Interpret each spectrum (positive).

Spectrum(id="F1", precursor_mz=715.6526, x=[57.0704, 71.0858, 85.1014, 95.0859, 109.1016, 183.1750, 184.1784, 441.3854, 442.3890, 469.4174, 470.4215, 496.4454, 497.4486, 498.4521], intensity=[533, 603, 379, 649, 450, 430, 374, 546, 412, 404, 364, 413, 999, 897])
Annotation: Formula candidates: C42H87N2O6+ 0.10. Fragments with one fitting formula: 109.1016 C8H13+, 95.0859 C7H11+, 85.1014 C6H13+, 71.0858 C5H11+, 57.0704 C4H9+. It comes off at 1125 s. CE 27.5.

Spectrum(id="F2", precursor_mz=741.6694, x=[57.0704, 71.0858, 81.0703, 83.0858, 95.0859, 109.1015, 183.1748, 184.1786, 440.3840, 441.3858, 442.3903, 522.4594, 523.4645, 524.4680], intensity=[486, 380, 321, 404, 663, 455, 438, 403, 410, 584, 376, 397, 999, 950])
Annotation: Formula candidates: C44H89N2O6+ 0.11. Fragments with one fitting formula: 109.1015 C8H13+, 95.0859 C7H11+, 83.0858 C6H11+, 81.0703 C6H9+, 71.0858 C5H11+, 57.0704 C4H9+. It comes off at 1125 s. CE 27.5.

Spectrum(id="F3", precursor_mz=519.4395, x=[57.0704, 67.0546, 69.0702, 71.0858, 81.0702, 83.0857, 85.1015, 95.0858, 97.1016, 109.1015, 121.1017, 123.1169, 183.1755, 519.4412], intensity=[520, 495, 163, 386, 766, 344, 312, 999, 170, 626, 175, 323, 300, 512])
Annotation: Ion formula probably C33H59O4+. Likely class: Glycerolipids. It comes off at 1125 s. CE 27.5.
Assigned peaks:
- 57.0704: C4H9+
- 67.0546: C5H7+
- 69.0702: C5H9+
- 71.0858: C5H11+
- 81.0702: C6H9+
- 83.0857: C6H11+
- 85.1015: C6H13+
- 95.0858: C7H11+
- 97.1016: C7H13+
- 109.1015: C8H13+
- 121.1017: C9H13+
- 123.1169: C9H15+
- 183.1755: C12H23O+
- 519.4412: precursor

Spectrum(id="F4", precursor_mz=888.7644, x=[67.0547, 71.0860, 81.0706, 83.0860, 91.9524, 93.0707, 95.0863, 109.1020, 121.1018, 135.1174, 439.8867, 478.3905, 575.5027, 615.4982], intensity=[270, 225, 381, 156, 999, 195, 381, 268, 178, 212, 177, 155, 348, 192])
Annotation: The ion is C55H102NO7+. This scan alone may not settle the call. It comes off at 1126 s. CE 27.5.
Assigned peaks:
- 67.0547: C5H7+
- 71.0860: C5H11+
- 81.0706: C6H9+
- 83.0860: C6H11+
- 93.0707: C7H9+
- 95.0863: C7H11+
- 109.1020: C8H13+
- 121.1018: C9H13+
- 135.1174: C10H15+
- 478.3905: C29H52NO4+
- 575.5027: C37H67O4+
- 615.4982: C39H67O5+

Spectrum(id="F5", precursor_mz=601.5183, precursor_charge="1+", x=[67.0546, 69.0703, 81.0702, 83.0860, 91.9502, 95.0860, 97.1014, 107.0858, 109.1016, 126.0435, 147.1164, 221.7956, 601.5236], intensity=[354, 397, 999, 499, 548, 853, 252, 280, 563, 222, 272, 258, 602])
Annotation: Formula candidates: C39H69O4+ 0.73; C34H69N2O6+ 0.17. If right, neutral C39H68O4, [M+H]+. If C39H69O4+: peaks explained: 147.1164 C11H15+, 109.1016 C8H13+, 107.0858 C8H11+, 97.1014 C7H13+, 95.0860 C7H11+, 83.0860 C6H11+, 81.0702 C6H9+, 69.0703 C5H9+, 67.0546 C5H7+. It comes off at 1126 s. CE 27.5.

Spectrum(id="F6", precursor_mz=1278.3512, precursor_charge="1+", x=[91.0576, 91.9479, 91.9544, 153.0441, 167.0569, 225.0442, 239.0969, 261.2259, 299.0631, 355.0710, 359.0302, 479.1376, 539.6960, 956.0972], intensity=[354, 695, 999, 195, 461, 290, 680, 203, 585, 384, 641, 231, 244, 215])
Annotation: Reads as siloxane background ion. It comes off at 1128 s. CE 27.5.

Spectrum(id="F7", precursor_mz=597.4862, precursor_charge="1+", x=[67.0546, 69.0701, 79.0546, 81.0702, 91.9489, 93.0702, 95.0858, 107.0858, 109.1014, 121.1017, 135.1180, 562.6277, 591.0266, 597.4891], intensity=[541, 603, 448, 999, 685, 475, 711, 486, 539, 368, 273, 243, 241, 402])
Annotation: Fragments with one fitting formula: 135.1180 C10H15+, 121.1017 C9H13+, 109.1014 C8H13+, 107.0858 C8H11+, 95.0858 C7H11+, 93.0702 C7H9+, 81.0702 C6H9+, 79.0546 C6H7+, 69.0701 C5H9+, 67.0546 C5H7+. It comes off at 1128 s. CE 27.5.

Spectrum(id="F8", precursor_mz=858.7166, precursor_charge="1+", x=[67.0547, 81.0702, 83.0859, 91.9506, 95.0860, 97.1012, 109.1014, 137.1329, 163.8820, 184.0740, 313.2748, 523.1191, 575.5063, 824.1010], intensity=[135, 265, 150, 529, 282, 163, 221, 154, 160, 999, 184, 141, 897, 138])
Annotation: Fragments with one fitting formula: 137.1329 C10H17+, 109.1014 C8H13+, 97.1012 C7H13+, 95.0860 C7H11+, 83.0859 C6H11+, 81.0702 C6H9+, 67.0547 C5H7+. It comes off at 1128 s. CE 27.5.

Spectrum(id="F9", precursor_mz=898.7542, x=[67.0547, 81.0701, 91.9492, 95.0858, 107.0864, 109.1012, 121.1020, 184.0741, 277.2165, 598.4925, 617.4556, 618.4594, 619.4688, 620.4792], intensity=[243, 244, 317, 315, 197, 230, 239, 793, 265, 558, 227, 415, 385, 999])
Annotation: Fragments with one fitting formula: 121.1020 C9H13+, 109.1012 C8H13+, 107.0864 C8H11+, 95.0858 C7H11+, 81.0701 C6H9+, 67.0547 C5H7+. The spectrum may be mixed. It comes off at 1128 s. CE 27.5.

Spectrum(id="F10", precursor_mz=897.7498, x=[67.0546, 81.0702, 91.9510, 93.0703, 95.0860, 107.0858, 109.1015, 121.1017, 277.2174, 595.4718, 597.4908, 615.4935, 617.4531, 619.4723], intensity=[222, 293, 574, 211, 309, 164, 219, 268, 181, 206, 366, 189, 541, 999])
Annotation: The ion is C55H102NaO7+. The spectrum may be mixed. It comes off at 1130 s. CE 27.5.
Assigned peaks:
- 67.0546: C5H7+
- 81.0702: C6H9+
- 93.0703: C7H9+
- 95.0860: C7H11+
- 107.0858: C8H11+
- 109.1015: C8H13+
- 121.1017: C9H13+
- 277.2174: C18H29O2+
- 595.4718: C37H64NaO4+
- 597.4908: C37H66NaO4+
- 615.4935: C37H68NaO5+

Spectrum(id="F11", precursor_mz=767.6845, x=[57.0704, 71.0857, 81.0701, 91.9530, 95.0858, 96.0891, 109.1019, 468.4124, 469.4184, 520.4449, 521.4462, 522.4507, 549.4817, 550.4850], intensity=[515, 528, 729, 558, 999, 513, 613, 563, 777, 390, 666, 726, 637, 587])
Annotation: Fragments with one fitting formula: 109.1019 C8H13+, 95.0858 C7H11+, 81.0701 C6H9+, 71.0857 C5H11+, 57.0704 C4H9+. It comes off at 1130 s. CE 27.5.

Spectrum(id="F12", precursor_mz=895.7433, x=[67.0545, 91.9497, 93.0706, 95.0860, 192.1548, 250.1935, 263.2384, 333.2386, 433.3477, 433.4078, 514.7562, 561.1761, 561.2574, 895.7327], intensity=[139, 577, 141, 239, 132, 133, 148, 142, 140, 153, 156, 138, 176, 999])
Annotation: Ion formula probably C55H100NaO7+. Likely class: Glycerolipids. This scan alone may not settle the call. It comes off at 1131 s. CE 27.5.
Assigned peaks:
- 67.0545: C5H7+
- 93.0706: C7H9+
- 95.0860: C7H11+
- 263.2384: C18H31O+
- 333.2386: C19H34NaO3+
- 433.4078: C29H53O2+
- 895.7327: precursor

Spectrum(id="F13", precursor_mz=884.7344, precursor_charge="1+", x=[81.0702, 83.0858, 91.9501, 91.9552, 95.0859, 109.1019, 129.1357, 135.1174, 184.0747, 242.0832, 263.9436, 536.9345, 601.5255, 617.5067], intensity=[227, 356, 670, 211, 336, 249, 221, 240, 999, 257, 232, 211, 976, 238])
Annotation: Fragments with one fitting formula: 135.1174 C10H15+, 109.1019 C8H13+, 95.0859 C7H11+, 83.0858 C6H11+, 81.0702 C6H9+. It comes off at 1131 s. CE 27.5.

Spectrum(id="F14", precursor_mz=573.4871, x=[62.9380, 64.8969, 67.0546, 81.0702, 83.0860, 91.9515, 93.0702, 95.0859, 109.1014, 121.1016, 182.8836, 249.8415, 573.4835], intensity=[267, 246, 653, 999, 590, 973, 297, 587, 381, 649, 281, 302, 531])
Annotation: Fragments with one fitting formula: 121.1016 C9H13+, 109.1014 C8H13+, 95.0859 C7H11+, 93.0702 C7H9+, 83.0860 C6H11+, 81.0702 C6H9+, 67.0546 C5H7+. It comes off at 1131 s. CE 27.5.

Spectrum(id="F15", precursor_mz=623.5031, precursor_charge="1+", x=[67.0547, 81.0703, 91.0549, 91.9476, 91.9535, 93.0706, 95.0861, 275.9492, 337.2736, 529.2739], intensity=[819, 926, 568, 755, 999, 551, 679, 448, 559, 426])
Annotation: Ion formula probably C39H68NaO4+. Another ion of the same compound would help confirm this. It comes off at 1131 s. CE 27.5.
Assigned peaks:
- 67.0547: C5H7+
- 81.0703: C6H9+
- 91.0549: C7H7+
- 93.0706: C7H9+
- 95.0861: C7H11+

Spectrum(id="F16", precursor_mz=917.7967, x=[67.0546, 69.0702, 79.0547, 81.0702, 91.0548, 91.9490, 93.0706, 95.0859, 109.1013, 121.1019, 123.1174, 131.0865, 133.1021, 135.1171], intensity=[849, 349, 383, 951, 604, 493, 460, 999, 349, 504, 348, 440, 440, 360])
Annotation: Ion formula probably C57H106NO7+. The spectrum may be mixed. It comes off at 1131 s. CE 27.5.

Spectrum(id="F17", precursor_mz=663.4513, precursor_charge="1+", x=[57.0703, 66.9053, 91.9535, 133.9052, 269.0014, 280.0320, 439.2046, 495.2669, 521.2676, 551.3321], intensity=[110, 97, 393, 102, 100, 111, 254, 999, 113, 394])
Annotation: Likely Tris(2,4-di-tert-butylphenyl)phosphate, CC(C)(C)c1ccc(OP(=O)(Oc2ccc(C(C)(C)C)cc2C(C)(C)C)Oc2ccc(C(C)(C)C)cc2C(C)(C)C)c(C(C)(C)C)c1 or a close isomer (C42H63O4P, [M+H]+). It comes off at 1131 s. CE 27.5.
Assigned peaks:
- 57.0703: C4H9+
- 439.2046: C26H32O4P+
- 495.2669: C30H40O4P+
- 551.3321: C34H48O4P+
Structure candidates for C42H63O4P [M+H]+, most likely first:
- Tris(2,4-di-tert-butylphenyl)phosphate, CC(C)(C)c1ccc(OP(=O)(Oc2ccc(C(C)(C)C)cc2C(C)(C)C)Oc2ccc(C(C)(C)C)cc2C(C)(C)C)c(C(C)(C)C)c1, p=37%
- tris(3,5-ditert-butylphenyl) phosphate, CC(C)(C)c1cc(OP(=O)(Oc2cc(C(C)(C)C)cc(C(C)(C)C)c2)Oc2cc(C(C)(C)C)cc(C(C)(C)C)c2)cc(C(C)(C)C)c1, p=7%
- other, p=56%

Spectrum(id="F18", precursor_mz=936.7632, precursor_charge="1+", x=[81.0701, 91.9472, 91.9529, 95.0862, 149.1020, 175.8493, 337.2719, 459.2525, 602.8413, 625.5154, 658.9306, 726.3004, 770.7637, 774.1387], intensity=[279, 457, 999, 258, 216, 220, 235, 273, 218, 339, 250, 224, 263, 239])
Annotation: The ion is C57H103NNaO7+. Another ion of the same compound would help confirm this. Much of the strong signal is not assigned to this ion. It comes off at 1131 s. CE 27.5.

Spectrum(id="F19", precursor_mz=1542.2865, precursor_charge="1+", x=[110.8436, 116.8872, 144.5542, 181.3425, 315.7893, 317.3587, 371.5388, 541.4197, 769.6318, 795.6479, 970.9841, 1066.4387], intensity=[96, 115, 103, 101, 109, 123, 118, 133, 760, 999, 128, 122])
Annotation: Ion formula probably C98H173O12+. Another ion of the same compound would help confirm this. Much of the strong signal is not assigned to this ion. It comes off at 1133 s. CE 27.5.

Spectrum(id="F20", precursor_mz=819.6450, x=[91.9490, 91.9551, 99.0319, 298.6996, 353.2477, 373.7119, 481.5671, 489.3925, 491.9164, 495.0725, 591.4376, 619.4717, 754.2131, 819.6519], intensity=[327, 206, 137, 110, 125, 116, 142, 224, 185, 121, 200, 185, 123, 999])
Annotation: Ion formula probably C51H88NaO6+. Another ion of the same compound would help confirm this. It comes off at 1133 s. CE 27.5.

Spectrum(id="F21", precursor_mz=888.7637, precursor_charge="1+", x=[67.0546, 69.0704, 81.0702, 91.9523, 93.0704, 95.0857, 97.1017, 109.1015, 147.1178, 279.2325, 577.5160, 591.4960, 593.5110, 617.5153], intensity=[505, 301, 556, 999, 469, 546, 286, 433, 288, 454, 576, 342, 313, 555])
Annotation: The ion is C55H102NO7+. This scan alone may not settle the call. It comes off at 1133 s. CE 27.5.
Assigned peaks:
- 67.0546: C5H7+
- 69.0704: C5H9+
- 81.0702: C6H9+
- 93.0704: C7H9+
- 95.0857: C7H11+
- 97.1017: C7H13+
- 109.1015: C8H13+
- 147.1178: C11H15+
- 279.2325: C18H31O2+
- 591.4960: C37H67O5+
- 617.5153: C39H69O5+

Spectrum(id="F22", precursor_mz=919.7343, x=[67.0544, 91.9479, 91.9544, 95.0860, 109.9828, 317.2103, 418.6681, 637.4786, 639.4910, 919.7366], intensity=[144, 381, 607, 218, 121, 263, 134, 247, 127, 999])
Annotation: The ion is C57H100NaO7+. This scan alone may not settle the call. It comes off at 1133 s. CE 27.5.

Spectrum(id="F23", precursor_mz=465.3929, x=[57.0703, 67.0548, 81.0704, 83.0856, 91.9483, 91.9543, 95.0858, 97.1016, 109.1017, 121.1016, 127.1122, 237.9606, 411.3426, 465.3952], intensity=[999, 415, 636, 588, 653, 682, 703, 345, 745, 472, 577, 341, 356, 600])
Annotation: Ion C29H53O4+, likely [M+H-H2O]+ of C29H54O5; structure open. Likely class: Glycerolipids. This scan alone may not settle the call. It comes off at 1134 s. CE 27.5.
Assigned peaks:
- 57.0703: C4H9+
- 67.0548: C5H7+
- 81.0704: C6H9+
- 83.0856: C6H11+
- 95.0858: C7H11+
- 97.1016: C7H13+
- 109.1017: C8H13+
- 121.1016: C9H13+
- 127.1122: C8H15O+
- 465.3952: precursor

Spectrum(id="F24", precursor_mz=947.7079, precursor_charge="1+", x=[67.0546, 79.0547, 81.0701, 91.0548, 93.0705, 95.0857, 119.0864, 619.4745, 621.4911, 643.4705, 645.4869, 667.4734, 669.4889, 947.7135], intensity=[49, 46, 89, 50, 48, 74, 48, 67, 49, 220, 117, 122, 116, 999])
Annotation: Ion formula probably C61H96NaO6+. It comes off at 1135 s. CE 27.5.
Assigned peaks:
- 67.0546: C5H7+
- 79.0547: C6H7+
- 81.0701: C6H9+
- 91.0548: C7H7+
- 93.0705: C7H9+
- 95.0857: C7H11+
- 119.0864: C9H11+
- 947.7135: precursor

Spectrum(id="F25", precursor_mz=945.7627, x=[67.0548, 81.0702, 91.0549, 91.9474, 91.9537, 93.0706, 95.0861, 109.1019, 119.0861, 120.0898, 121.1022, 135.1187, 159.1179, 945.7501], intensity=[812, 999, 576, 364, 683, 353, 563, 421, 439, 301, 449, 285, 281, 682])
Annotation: Ion formula probably C60H101N2O6+. Another ion of the same compound would help confirm this. It comes off at 1136 s. CE 27.5.
Assigned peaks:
- 67.0548: C5H7+
- 81.0702: C6H9+
- 91.0549: C7H7+
- 93.0706: C7H9+
- 95.0861: C7H11+
- 109.1019: C8H13+
- 119.0861: C9H11+
- 121.1022: C9H13+
- 159.1179: C12H15+

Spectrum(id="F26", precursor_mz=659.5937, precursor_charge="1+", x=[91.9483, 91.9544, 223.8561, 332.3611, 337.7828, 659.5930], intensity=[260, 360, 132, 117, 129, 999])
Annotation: Reads as inorganic or metal-containing ion. It comes off at 1136 s. CE 27.5.

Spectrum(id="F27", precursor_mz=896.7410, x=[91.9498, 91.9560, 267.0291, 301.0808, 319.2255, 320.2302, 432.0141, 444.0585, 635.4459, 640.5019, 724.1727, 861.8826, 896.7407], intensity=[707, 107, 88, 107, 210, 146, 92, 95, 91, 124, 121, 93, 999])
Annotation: Ion formula probably C55H100NaO7+. The selected precursor is its M+1 isotope peak. It comes off at 1136 s. CE 27.5.

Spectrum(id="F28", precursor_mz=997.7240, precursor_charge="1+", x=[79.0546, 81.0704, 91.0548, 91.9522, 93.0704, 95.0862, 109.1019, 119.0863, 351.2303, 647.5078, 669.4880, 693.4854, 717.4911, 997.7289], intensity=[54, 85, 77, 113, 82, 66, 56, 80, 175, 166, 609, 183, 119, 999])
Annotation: Ion formula probably C65H98NaO6+. It comes off at 1138 s. CE 27.5.
Assigned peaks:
- 79.0546: C6H7+
- 81.0704: C6H9+
- 91.0548: C7H7+
- 93.0704: C7H9+
- 95.0862: C7H11+
- 109.1019: C8H13+
- 119.0863: C9H11+
- 997.7289: precursor

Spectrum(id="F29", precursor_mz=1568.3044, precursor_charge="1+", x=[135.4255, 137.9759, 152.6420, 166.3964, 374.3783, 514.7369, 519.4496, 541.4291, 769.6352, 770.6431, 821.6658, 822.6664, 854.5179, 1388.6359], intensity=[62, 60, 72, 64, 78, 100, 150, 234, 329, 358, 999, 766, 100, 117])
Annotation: Ion formula probably C98H176NaO12+. Another ion of the same compound would help confirm this. Much of the strong signal is not assigned to this ion. It comes off at 1138 s. CE 27.5.

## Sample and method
Mass spectrometer: Thermo Q Exactive Orbitrap
Run type: pooled QC
This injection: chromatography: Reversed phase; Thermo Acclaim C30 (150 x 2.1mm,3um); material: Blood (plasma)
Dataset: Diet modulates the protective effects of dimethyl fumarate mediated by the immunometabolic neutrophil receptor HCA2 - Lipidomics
